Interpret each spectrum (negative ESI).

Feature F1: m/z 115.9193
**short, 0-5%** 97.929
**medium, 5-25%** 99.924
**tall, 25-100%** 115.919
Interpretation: Likely inorganic or metal-containing ion. This scan alone may not settle the call. RT = 18.8 min CE 21.5.

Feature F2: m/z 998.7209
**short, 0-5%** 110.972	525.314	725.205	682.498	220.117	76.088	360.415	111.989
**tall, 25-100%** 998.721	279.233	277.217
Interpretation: C59H101NO9P-; most likely C59H102NO9P as [M-H]-. No structure assigned. RT = 18.8 min CE 21.5.
Ranked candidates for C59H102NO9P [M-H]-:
  0.30 CCC=CCC=CCC=CCCCCCCCC(=O)OC(COC(=O)CCCCCCCC=CCC=CCCCCC)COP(=O)(O)OCCNC(=O)CCCCCCCC=CCC=CCCCCC
  0.70 something else
Peak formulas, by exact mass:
  277.217 C18H29O2-
  279.233 C18H31O2-
  682.498 C42H69NO4P-
  998.721 C59H101NO9P- precursor

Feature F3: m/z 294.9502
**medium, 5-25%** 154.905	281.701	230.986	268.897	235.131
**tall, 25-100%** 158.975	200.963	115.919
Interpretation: Likely inorganic or metal-containing ion. RT = 18.9 min CE 21.5.

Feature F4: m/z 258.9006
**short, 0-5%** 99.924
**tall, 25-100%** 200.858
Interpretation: Likely inorganic or metal-containing ion. RT = 18.8 min CE 21.5.

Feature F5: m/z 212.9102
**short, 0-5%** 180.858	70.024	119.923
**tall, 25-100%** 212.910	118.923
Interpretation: Likely inorganic or metal-containing ion. RT = 18.8 min CE 21.5.

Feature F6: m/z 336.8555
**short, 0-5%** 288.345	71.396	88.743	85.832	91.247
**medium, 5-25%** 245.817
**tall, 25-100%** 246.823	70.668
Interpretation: Likely inorganic or metal-containing ion. This scan alone may not settle the call. RT = 18.8 min CE 21.5.

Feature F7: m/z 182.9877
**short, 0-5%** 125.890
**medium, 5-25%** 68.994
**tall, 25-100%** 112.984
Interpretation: Likely inorganic or metal-containing ion. This scan alone may not settle the call. RT = 18.9 min CE 21.5.

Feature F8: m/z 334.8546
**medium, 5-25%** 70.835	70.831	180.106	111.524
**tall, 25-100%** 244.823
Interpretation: Likely inorganic or metal-containing ion. This scan alone may not settle the call. RT = 18.8 min CE 21.5.

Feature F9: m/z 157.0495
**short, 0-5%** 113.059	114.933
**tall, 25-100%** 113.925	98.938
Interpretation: Likely inorganic or metal-containing ion. The spectrum may be mixed. RT = 18.8 min CE 21.5.

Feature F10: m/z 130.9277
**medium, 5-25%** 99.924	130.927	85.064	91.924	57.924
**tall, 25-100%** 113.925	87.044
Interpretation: Likely inorganic or metal-containing ion. RT = 18.8 min CE 21.5.

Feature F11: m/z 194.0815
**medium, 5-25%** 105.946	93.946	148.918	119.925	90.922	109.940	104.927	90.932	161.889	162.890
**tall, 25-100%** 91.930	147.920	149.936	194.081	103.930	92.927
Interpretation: Likely inorganic or metal-containing ion. The spectrum may be mixed. RT = 18.8 min CE 21.5.

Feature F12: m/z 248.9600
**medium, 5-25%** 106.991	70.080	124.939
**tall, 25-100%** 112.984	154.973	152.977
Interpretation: Likely inorganic or metal-containing ion. RT = 18.8 min CE 21.5.

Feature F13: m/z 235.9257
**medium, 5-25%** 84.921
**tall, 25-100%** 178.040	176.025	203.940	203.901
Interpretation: Likely inorganic or metal-containing ion. This scan alone may not settle the call. RT = 18.8 min CE 21.5.

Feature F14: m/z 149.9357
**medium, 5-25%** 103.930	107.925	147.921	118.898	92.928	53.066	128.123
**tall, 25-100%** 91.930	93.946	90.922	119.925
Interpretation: Likely inorganic or metal-containing ion. RT = 18.8 min CE 21.5.

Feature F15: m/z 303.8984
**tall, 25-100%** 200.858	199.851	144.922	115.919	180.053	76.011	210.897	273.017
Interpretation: Likely inorganic or metal-containing ion. RT = 18.9 min CE 21.5.

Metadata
Species: Solanum lycopersicum
Mass spectrometer: Thermo Q Exactive Plus Orbitrap
Strain: Moneymaker
Material: roots
Treatment: control (no waterlogging)
Extract: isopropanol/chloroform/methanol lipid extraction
Method: C30 reversed phase, negative mode
Sample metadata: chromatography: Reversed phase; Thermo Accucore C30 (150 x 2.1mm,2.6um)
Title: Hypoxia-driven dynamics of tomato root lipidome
